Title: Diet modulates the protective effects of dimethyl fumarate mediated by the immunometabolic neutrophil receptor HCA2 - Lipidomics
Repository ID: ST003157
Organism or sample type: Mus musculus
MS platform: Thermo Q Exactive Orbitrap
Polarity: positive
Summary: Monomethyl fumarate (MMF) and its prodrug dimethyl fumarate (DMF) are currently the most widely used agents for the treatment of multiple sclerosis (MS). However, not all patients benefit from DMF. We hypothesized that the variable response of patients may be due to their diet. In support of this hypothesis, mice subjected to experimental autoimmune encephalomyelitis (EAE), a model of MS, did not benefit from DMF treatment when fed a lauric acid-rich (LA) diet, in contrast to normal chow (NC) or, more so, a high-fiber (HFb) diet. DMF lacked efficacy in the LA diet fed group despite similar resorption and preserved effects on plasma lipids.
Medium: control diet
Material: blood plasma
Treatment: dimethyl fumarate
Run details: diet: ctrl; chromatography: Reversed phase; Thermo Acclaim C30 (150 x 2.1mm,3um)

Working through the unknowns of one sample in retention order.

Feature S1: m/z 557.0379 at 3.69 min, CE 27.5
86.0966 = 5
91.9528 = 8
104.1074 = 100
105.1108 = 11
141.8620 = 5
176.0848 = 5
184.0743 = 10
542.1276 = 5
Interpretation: Fragments with one fitting formula: 104.1074 C5H14NO+, 86.0966 C5H12N+. Possible markers: 104.1074 (choline). Formula: undetermined. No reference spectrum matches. The spectrum may be mixed.

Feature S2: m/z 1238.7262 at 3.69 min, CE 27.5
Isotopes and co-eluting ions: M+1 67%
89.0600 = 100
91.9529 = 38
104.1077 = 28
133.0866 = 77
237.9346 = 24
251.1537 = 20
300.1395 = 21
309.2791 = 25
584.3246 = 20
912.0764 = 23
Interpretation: Fragments with one fitting formula: 104.1077 C5H14NO+, 89.0600 C4H9O2+. Possible markers: 104.1077 (choline), 89.0600 (polyethylene glycol unit). Formula: undetermined. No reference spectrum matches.

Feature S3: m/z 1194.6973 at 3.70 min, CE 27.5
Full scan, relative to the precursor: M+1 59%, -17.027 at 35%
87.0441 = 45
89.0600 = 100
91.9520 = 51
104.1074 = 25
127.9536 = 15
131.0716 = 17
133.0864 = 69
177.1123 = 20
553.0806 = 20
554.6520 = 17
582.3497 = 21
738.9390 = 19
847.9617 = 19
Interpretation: Fragments with one fitting formula: 104.1074 C5H14NO+, 89.0600 C4H9O2+, 87.0441 C4H7O2+. Possible markers: 104.1074 (choline), 89.0600 (polyethylene glycol unit). Formula: undetermined. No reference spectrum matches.

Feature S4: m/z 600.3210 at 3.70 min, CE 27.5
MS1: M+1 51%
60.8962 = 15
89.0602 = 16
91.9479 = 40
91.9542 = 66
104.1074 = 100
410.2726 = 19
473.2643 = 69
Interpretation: Fragments with one fitting formula: 104.1074 C5H14NO+, 89.0602 C4H9O2+. Possible markers: 104.1074 (choline), 89.0602 (polyethylene glycol unit). Formula: undetermined. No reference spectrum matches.

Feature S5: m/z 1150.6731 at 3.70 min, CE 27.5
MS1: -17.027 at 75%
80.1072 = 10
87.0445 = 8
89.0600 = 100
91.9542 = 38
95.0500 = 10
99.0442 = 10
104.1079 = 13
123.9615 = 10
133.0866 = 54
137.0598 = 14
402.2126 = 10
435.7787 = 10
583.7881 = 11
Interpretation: Fragments with one fitting formula: 104.1079 C5H14NO+, 95.0500 C6H7O+, 89.0600 C4H9O2+, 87.0445 C4H7O2+. Possible markers: 89.0600 (polyethylene glycol unit). Formula: undetermined. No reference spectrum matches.

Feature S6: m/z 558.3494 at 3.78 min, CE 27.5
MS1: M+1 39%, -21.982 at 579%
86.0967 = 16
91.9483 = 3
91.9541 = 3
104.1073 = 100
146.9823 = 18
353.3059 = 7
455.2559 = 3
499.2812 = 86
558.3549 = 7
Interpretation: Tentatively the lipid LPC 19:1 (C27H54NO7P, [M+Na]+). Estimated probability 0.50.
Assigned peaks: 86.0967 = C5H12N+; 104.1073 = C5H14NO+; 146.9823 = C2H5NaO4P+; 499.2812 = C24H45NaO7P+ (C3H9N lost); 558.3549 = precursor

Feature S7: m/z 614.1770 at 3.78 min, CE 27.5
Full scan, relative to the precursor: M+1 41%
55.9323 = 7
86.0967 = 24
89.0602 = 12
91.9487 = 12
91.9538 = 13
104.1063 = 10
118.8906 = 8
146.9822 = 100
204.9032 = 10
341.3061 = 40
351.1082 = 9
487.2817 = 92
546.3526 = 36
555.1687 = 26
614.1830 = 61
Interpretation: Fragments with one fitting formula: 104.1063 C5H14NO+, 89.0602 C4H9O2+, 86.0967 C5H12N+. Possible markers: 86.0967 (leucine or isoleucine immonium). Formula: undetermined. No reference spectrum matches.

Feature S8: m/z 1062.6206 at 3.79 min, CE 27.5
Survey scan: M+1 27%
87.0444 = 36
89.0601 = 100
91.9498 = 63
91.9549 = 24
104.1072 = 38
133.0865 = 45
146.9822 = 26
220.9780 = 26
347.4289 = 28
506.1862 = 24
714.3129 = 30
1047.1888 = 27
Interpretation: Fragments with one fitting formula: 104.1072 C5H14NO+, 89.0601 C4H9O2+, 87.0444 C4H7O2+. Possible markers: 104.1072 (choline), 89.0601 (polyethylene glycol unit). Formula: undetermined. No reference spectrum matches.

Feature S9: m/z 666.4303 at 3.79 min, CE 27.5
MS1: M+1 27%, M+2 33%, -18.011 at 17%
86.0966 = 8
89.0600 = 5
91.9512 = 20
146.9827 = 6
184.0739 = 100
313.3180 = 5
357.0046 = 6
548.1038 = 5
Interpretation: Best ion formula, uncertain: C33H65NO10P+. A better scan would help confirm this. Estimated probability 0.73.
Assigned peaks: 86.0966 = C5H12N+; 89.0600 = C4H9O2+; 184.0739 = C5H15NO4P+

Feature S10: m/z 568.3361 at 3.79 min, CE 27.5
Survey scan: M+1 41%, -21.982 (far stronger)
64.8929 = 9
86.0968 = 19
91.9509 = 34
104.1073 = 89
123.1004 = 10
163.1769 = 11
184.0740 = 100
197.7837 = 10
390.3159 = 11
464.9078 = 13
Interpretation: Tentatively the lipid LPC 22:6 (C30H50NO7P, [M+H]+). Estimated probability 0.53.
Assigned peaks: 86.0968 = C5H12N+; 104.1073 = C5H14NO+; 184.0740 = C5H15NO4P+

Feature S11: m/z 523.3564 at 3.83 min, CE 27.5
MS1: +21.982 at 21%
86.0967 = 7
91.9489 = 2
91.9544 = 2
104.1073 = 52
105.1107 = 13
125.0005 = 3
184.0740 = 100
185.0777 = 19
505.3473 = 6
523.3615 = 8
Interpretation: Composition C26H53NO7P+; not identified further. Class: Glycerophospholipids. What was isolated is the M+1 isotope of that ion. Estimated probability 0.98.

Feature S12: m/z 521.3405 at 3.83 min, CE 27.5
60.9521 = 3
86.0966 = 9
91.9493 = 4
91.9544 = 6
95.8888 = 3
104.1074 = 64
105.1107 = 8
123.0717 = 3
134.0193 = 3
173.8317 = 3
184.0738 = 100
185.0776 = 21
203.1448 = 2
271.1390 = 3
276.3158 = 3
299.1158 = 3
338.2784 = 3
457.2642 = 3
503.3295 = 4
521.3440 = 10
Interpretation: Likely the lipid LPC 18:2 (C26H50NO7P, [M+H]+). What was isolated is the M+1 isotope of that ion. Estimated probability 0.73.

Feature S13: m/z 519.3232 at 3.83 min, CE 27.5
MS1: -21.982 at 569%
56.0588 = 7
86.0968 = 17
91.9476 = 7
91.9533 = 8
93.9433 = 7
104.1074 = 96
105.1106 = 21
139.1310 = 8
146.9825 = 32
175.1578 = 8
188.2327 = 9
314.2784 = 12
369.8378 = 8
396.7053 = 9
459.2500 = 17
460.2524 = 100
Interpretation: Composition C24H50NNaO7P+; not identified further. Class: Glycerophospholipids. What was isolated is the M+1 isotope of that ion. Estimated probability 0.96.

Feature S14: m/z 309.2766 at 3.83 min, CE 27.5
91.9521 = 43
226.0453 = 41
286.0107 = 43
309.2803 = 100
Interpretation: Best ion formula, uncertain: C20H37O2+. A better scan would help confirm this. Some main peaks are unassigned, so the spectrum may be mixed.

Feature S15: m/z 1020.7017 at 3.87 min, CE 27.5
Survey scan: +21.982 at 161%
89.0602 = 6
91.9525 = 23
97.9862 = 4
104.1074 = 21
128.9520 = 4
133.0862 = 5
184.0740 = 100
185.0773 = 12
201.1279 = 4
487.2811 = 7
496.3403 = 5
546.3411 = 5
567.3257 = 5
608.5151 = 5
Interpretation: Fragments with one fitting formula: 104.1074 C5H14NO+, 89.0602 C4H9O2+. Possible markers: 104.1074 (choline). Formula: undetermined. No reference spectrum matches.

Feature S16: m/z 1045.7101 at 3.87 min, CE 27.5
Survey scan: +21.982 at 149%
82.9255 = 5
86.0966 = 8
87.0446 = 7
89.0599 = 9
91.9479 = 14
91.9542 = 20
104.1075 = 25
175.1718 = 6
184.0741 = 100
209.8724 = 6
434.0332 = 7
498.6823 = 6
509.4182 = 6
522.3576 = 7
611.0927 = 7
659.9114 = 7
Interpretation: Fragments with one fitting formula: 104.1075 C5H14NO+, 89.0599 C4H9O2+, 87.0446 C4H7O2+, 86.0966 C5H12N+. Possible markers: 104.1075 (choline). Formula: undetermined. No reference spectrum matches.

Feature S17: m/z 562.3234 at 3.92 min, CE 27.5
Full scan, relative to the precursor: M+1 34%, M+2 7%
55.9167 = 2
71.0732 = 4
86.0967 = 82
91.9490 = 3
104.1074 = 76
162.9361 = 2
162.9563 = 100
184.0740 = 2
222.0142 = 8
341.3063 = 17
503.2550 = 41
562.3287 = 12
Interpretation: Likely the lipid LPC 18:0 (C26H54NO7P, [M+K]+). Estimated probability 0.76.
Assigned peaks: 86.0967 = C5H12N+; 104.1074 = C5H14NO+; 162.9563 = C2H5KO4P+; 341.3063 = C21H41O3+; 503.2550 = C23H45KO7P+ (C3H9N lost); 562.3287 = precursor

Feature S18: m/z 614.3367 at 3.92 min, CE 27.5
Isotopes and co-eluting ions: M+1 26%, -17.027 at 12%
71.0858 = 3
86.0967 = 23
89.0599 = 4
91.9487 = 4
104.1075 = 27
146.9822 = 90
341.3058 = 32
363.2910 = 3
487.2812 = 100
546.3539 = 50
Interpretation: Fragments with one fitting formula: 104.1075 C5H14NO+, 86.0967 C5H12N+. Possible markers: 104.1075 (choline), 86.0967 (leucine or isoleucine immonium). Formula: undetermined. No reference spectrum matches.

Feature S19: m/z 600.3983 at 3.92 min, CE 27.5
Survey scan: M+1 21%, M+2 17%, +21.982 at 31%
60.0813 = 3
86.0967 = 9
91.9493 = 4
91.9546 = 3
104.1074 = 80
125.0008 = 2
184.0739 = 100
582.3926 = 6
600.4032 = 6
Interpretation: Tentatively the lipid LPC 24:4 (C32H58NO7P, [M+H]+). Estimated probability 0.67.
Assigned peaks: 86.0967 = C5H12N+; 104.1074 = C5H14NO+; 184.0739 = C5H15NO4P+; 582.3926 = C32H57NO6P+ (H2O lost); 600.4032 = precursor
